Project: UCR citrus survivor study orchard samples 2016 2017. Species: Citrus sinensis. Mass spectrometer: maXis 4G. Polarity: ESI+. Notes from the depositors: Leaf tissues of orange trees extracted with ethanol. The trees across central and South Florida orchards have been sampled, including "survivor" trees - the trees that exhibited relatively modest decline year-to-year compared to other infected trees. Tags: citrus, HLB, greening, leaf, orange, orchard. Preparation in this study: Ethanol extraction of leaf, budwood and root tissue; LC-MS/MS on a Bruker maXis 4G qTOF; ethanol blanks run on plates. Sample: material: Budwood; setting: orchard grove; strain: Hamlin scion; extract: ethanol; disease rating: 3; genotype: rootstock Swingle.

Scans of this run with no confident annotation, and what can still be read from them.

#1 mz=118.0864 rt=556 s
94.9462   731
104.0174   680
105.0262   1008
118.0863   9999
The ion is C5H12NO2+.

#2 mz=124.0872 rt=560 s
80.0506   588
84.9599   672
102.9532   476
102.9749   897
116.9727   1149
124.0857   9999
The ion is C6H10N3+. A better scan would help confirm this.

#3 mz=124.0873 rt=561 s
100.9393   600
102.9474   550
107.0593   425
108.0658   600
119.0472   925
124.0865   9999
Ion formula probably C6H10N3+.

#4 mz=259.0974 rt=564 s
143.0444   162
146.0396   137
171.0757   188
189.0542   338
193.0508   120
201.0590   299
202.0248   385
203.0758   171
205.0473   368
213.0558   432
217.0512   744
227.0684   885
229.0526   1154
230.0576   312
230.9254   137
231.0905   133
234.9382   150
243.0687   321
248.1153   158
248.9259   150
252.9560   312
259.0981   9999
The ion is C15H15O4+. A better scan would help confirm this.

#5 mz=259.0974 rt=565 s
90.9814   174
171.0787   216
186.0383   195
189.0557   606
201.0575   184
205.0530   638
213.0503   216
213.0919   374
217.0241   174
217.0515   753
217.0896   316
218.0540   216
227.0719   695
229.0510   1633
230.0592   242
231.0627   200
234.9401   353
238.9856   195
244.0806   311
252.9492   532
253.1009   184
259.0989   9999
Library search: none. Formula candidates: C10H20NaO4S+ (59% of fragment height). Mass differences fit CH4O to 227.0719, C3H6 to 217.0515, CH2O2 to 213.0919.

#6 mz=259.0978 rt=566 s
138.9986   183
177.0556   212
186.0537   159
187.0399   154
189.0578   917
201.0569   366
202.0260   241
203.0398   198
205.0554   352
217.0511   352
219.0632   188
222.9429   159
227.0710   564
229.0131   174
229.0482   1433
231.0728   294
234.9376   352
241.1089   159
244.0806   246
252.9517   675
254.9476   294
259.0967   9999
Ion formula probably C15H15O4+.

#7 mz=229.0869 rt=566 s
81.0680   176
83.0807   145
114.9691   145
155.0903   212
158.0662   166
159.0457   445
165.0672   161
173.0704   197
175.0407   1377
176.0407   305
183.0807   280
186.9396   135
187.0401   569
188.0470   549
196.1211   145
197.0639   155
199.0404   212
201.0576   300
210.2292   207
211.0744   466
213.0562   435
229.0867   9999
Ion formula probably C14H13O3+.

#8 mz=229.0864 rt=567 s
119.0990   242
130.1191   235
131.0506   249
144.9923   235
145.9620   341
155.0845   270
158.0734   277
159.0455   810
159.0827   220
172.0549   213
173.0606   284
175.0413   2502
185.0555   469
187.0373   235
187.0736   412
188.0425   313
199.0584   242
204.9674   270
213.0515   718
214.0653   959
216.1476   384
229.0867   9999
Ion C14H13O3+, likely [M+H]+ of C14H12O3; structure open.

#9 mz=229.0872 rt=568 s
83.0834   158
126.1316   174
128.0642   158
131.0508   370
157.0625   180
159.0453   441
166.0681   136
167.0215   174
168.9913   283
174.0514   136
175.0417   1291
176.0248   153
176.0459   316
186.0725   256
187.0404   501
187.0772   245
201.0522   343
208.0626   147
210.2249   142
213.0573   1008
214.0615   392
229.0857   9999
Ion formula probably C14H13O3+.

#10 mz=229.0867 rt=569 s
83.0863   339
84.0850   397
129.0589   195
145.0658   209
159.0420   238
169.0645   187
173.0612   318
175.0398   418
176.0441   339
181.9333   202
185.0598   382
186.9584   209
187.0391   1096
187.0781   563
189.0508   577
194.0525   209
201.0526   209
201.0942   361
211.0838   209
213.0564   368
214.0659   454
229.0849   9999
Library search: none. No confident formula. Mass differences fit C3H6 to 187.0391, C2H4O2 to 169.0645.

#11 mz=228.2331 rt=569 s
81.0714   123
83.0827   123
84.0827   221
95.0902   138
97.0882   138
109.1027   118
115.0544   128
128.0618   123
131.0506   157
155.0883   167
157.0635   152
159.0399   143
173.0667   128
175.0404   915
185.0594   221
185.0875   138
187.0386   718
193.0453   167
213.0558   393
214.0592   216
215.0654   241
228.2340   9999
The ion is C14H30NO+. A better scan would help confirm this.

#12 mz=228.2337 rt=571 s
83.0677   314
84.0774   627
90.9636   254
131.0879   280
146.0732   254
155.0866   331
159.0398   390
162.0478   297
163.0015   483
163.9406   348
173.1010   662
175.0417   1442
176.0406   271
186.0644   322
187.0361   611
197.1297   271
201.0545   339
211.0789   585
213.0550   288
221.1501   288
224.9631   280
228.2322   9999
Ion formula probably C14H30NO+. A better scan would help confirm this.

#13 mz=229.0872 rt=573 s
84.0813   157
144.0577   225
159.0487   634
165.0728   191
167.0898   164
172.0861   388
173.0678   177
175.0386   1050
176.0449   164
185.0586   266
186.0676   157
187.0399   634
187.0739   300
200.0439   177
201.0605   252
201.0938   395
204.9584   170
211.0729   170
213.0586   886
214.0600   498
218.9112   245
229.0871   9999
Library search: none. No confident formula. Mass differences fit C3H6 to 187.0399. Fragments with one fitting formula: 84.0813 C5H10N+.

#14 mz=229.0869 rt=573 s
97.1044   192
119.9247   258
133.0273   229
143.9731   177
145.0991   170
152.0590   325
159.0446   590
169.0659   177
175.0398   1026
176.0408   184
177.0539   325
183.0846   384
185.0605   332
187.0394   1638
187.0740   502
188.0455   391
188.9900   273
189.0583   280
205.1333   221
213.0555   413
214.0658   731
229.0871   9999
Ion formula probably C14H13O3+. Likely class: Coumarins and derivatives. Confidence 0.90.

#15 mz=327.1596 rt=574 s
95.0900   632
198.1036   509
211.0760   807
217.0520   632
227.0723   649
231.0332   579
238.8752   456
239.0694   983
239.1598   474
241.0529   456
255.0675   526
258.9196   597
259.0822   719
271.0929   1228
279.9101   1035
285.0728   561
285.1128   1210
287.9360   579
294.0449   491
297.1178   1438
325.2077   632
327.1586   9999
Ion formula probably C20H23O4+.
